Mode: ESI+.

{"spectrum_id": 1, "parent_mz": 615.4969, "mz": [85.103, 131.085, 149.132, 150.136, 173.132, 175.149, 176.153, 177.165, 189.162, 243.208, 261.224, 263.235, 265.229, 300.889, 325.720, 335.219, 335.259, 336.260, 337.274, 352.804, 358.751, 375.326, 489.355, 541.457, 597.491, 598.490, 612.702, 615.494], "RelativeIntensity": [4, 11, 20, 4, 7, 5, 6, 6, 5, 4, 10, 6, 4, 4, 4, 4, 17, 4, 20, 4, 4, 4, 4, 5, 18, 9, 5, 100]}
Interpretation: Likely formula C39H66O5 ([M+H]+, ion C39H67O5+). (p = 0.75). Elutes at 12.5 min.
Annotated peaks: 131.085 C10H11+ | 149.132 C11H17+ | 173.132 C13H17+ | 177.165 C13H21+ | 189.162 C14H21+ | 243.208 C18H27+ | 263.235 C18H31O+ | 335.219 C20H31O4+ | 335.259 C21H35O3+ | 337.274 C21H37O3+ | 375.326 C25H43O2+ | 489.355 C30H49O5+ | 541.457 C36H61O3+ (C3H6O2 lost) | 615.494 C39H67O5+ (precursor)

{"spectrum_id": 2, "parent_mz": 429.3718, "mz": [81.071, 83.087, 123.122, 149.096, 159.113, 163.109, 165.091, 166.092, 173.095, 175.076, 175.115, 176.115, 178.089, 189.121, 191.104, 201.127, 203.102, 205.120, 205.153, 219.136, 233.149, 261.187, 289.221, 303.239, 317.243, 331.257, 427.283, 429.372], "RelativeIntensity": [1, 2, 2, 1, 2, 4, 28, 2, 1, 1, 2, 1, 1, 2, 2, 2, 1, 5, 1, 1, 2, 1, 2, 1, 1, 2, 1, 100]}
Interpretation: Ion formula probably C29H49O2+. (p = 0.81). Elutes at 12.6 min.
Annotated peaks: 165.091 C10H13O2+ | 173.095 C12H13O+ | 175.076 C11H11O2+ | 191.104 C12H15O2+ | 201.127 C14H17O+ | 205.120 C13H17O2+ | 429.372 C29H49O2+ (precursor)

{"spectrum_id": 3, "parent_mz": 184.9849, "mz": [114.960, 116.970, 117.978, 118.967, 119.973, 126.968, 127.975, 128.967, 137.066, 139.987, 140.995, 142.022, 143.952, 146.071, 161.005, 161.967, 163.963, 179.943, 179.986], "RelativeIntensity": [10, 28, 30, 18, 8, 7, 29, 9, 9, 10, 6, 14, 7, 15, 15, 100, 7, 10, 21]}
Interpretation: Likely inorganic or metal-containing ion. A better scan would help confirm this. (p = 0.78). Elutes at 12.6 min.

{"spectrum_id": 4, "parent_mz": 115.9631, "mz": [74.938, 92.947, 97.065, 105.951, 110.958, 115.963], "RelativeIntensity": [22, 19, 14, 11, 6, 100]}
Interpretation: Likely inorganic or metal-containing ion. A better scan would help confirm this. (p = 0.71). Elutes at 12.6 min.

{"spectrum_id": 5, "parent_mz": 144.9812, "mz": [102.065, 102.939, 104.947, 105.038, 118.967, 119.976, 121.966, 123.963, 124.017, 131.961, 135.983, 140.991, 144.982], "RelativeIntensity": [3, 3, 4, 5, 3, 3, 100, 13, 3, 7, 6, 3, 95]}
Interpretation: Likely inorganic or metal-containing ion. (p = 0.80). Elutes at 12.8 min.

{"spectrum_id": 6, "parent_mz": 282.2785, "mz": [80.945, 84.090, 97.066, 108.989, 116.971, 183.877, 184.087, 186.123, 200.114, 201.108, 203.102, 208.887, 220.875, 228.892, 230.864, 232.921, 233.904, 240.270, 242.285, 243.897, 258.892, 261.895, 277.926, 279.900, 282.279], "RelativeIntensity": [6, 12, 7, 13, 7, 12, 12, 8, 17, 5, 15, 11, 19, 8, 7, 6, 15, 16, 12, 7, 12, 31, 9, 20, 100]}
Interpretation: Ion formula probably C18H36NO+. Some main peaks are unassigned, so the spectrum may be mixed. Elutes at 12.8 min.

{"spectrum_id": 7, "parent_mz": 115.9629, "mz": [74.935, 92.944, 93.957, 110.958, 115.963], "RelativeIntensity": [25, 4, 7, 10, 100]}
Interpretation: Likely inorganic or metal-containing ion. A better scan would help confirm this. (p = 0.77). Elutes at 12.9 min.

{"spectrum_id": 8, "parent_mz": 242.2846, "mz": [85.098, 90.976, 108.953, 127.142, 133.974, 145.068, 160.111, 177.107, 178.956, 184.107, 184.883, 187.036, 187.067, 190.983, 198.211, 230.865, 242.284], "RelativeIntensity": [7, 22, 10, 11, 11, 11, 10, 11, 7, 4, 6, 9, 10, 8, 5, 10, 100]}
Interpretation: Ion formula probably C16H36N+. Elutes at 13.0 min.

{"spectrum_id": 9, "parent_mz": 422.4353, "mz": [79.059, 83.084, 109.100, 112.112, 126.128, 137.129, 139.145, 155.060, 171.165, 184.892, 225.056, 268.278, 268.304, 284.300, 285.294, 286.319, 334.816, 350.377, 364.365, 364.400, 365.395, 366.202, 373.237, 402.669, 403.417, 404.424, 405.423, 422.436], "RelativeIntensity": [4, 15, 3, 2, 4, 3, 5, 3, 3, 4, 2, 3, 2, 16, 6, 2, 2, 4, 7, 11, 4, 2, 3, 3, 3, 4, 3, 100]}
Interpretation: Ion formula probably C28H56NO+. A better scan would help confirm this. Elutes at 13.0 min.

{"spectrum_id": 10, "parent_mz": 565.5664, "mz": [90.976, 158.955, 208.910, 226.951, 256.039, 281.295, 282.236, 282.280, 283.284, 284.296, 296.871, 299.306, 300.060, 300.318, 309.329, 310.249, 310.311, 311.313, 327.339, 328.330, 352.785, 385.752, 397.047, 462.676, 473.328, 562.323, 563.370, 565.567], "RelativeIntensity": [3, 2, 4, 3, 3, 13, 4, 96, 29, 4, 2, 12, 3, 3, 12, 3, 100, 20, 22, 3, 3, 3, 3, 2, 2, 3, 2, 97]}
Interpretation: Likely N-[2-(hexadecanoylamino)ethyl]octadecanamide, CCCCCCCCCCCCCCCCCC(=O)NCCNC(=O)CCCCCCCCCCCCCCC or a close isomer (C36H72N2O2, [M+H]+). (p = 0.72). Elutes at 13.1 min.
Annotated peaks: 281.295 C18H37N2+ | 282.280 C18H36NO+ | 299.306 C18H39N2O+ | 310.311 C20H40NO+ | 327.339 C20H43N2O+ | 565.567 C36H73N2O2+ (precursor)
Chance of each structure for C36H72N2O2 [M+H]+: N-[2-(hexadecanoylamino)ethyl]octadecanamide, CCCCCCCCCCCCCCCCCC(=O)NCCNC(=O)CCCCCCCCCCCCCCC: 0.72 | something else: 0.28

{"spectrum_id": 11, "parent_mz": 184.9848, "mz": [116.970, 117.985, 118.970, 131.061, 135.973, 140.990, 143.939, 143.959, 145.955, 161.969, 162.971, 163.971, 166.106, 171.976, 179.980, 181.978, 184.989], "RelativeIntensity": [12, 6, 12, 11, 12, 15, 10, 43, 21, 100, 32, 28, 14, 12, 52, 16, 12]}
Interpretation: Likely inorganic or metal-containing ion. A better scan would help confirm this. (p = 0.78). Elutes at 13.2 min.

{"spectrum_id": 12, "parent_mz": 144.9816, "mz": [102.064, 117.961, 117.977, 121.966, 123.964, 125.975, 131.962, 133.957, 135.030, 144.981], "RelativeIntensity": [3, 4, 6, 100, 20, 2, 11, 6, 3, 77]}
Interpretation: Likely inorganic or metal-containing ion. (p = 0.80). Elutes at 13.4 min.

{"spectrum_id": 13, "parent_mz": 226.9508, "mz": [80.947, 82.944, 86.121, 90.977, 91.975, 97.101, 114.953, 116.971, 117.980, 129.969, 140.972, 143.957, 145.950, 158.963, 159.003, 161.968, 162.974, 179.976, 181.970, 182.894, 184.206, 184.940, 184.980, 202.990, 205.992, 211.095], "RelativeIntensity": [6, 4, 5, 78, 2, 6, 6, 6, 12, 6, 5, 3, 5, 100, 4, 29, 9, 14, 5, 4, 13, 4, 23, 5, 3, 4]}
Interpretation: Likely inorganic or metal-containing ion. (p = 0.80). Elutes at 13.4 min.

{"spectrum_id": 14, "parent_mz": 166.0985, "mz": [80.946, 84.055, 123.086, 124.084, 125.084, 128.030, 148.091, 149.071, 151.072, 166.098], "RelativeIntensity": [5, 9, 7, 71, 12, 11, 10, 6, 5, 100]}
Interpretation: Ion formula probably C8H12N3O+. A better scan would help confirm this. Elutes at 13.4 min.

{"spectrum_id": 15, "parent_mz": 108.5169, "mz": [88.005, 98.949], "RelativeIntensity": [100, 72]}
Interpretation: Likely inorganic or metal-containing ion. A better scan would help confirm this. (p = 0.78). Elutes at 13.5 min.

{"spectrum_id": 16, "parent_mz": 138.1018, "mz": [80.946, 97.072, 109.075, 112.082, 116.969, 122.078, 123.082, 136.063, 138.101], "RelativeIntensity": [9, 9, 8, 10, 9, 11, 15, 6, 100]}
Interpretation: Ion formula probably C7H12N3+. A better scan would help confirm this. Elutes at 13.5 min.

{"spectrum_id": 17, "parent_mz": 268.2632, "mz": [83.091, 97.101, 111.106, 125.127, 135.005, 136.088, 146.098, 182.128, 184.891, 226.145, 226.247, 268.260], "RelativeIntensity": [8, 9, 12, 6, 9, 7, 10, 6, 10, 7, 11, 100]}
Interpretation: Ion formula probably C17H34NO+. A better scan would help confirm this. Elutes at 13.6 min.

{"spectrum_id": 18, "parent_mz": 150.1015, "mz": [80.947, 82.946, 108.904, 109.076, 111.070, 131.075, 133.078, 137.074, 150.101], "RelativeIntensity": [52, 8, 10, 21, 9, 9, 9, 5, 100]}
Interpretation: The ion is C8H12N3+. Elutes at 13.7 min.

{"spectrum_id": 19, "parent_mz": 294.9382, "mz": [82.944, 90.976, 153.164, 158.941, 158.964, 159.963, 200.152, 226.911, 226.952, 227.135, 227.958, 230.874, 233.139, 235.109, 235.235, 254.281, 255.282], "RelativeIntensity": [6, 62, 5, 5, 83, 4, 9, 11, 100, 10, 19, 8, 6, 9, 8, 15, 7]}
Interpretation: Likely inorganic or metal-containing ion. (p = 0.80). Elutes at 13.7 min.

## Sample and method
Organism or sample type: Citrus sinensis
Instrument: maXis 4G
Preparation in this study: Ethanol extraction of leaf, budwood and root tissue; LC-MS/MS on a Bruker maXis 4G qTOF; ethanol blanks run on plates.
This injection: disease rating: 3; strain: Ruby Red scion; material: Budwood; genotype: rootstock 897 (Cleo x Flying Dragon Trifoliate); extract: ethanol; health: Non-Survivor; setting: orchard grove
Title: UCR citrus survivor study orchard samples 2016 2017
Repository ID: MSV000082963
